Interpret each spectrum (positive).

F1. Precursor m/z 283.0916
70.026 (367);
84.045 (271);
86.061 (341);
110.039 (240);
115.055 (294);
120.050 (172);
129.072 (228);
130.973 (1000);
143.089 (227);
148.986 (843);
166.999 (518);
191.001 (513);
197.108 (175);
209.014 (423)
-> No formula scored well. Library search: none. Elutes at 96 s.

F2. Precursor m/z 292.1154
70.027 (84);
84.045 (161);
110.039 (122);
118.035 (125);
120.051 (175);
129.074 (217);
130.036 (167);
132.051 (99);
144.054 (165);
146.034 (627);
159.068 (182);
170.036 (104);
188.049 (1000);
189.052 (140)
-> Low-mass fragments fit 84.045 C4H6NO+. No formula scored well. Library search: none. Elutes at 92 s.

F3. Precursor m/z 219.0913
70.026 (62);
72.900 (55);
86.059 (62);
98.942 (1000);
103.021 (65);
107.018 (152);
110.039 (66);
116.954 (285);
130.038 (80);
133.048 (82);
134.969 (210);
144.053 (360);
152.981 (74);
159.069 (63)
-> Reads as inorganic or metal-containing ion. Elutes at 103 s.

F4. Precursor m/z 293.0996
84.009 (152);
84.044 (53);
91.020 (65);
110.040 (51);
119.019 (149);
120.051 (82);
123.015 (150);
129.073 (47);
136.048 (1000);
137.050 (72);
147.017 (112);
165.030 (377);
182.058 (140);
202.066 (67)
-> Low-mass fragments fit 84.044 C4H6NO+, 84.009 C3H2NO2+. No formula scored well. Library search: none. Elutes at 65 s.

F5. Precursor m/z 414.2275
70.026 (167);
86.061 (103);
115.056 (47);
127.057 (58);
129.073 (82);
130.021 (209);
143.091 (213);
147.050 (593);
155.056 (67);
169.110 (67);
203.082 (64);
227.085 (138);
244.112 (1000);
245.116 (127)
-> Reads as magnesium adduct ion (MgC18H36N3O4S+). Elutes at 63 s.

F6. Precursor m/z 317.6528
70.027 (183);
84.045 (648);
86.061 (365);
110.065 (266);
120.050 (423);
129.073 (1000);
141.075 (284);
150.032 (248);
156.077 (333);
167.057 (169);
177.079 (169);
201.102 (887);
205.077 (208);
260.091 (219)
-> Low-mass fragments fit 84.045 C4H6NO+. No formula scored well. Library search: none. Elutes at 75 s.

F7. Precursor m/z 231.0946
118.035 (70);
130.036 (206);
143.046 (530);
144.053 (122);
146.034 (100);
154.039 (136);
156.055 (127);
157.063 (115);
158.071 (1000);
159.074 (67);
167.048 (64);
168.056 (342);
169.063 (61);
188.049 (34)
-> No formula scored well. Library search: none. Elutes at 102 s.

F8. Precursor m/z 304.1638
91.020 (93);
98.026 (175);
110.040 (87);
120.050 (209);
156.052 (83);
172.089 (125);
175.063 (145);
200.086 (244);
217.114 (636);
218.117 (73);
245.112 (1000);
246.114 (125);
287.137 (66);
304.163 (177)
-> Reads as magnesium adduct ion (MgC14H29O3Cl+). This scan alone may not settle the call. Elutes at 51 s.

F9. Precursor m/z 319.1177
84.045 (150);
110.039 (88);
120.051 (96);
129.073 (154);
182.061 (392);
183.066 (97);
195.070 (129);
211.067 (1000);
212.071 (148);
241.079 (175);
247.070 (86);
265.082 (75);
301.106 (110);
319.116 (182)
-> Mass differences fit H2O to 301.106. Low-mass fragments fit 84.045 C4H6NO+. No formula scored well. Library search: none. Elutes at 92 s.

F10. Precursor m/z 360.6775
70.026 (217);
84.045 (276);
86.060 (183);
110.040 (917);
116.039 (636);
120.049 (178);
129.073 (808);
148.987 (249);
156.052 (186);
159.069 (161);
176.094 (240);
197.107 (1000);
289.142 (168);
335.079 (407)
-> Low-mass fragments fit 86.060 C4H8NO+, 84.045 C4H6NO+. No formula scored well. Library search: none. Elutes at 106 s.

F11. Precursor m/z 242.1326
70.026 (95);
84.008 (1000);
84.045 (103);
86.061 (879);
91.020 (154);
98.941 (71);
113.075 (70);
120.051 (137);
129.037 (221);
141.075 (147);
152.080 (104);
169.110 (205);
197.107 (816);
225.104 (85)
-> Low-mass fragments fit 84.045 C4H6NO+. No formula scored well. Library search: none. Elutes at 73 s.

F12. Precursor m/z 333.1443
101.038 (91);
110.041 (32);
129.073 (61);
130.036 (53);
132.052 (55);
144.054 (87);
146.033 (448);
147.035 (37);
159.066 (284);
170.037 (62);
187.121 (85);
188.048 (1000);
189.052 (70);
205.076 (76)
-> Low-mass fragments fit 159.066 C8H7N4+, 101.038 C8H5+. No formula scored well. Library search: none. Elutes at 113 s.

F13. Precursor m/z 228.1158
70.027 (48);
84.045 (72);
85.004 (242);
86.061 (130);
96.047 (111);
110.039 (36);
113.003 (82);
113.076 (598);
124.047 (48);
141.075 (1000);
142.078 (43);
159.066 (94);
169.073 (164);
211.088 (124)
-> Mass differences fit NH3 to 211.088. Low-mass fragments fit 86.061 C4H8NO+, 84.045 C4H6NO+. No formula scored well. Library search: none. Elutes at 44 s.

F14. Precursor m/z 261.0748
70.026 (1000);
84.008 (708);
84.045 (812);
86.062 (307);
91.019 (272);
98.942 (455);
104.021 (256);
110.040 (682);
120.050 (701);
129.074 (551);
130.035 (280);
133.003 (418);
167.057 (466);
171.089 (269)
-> Low-mass fragments fit 84.008 C3H2NO2+. No formula scored well. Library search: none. Elutes at 63 s.

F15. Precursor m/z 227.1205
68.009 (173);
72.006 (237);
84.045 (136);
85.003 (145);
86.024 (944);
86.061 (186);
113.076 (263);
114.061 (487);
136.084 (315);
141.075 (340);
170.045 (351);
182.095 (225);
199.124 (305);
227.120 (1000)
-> Low-mass fragments fit 84.045 C4H6NO+. No formula scored well. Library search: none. Elutes at 78 s.

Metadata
Species: Staphylococcus sp.
Instrument: impact HD
Preparation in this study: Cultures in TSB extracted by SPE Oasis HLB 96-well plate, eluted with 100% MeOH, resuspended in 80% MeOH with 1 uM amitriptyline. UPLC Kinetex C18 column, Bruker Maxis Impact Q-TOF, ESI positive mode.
Setting: human skin isolate
Extract: SPE HLB, 100% MeOH elution
Material: culture extract of skin isolate
Medium: TSB
Study: Human Skin Microbiome Isolates
Tags: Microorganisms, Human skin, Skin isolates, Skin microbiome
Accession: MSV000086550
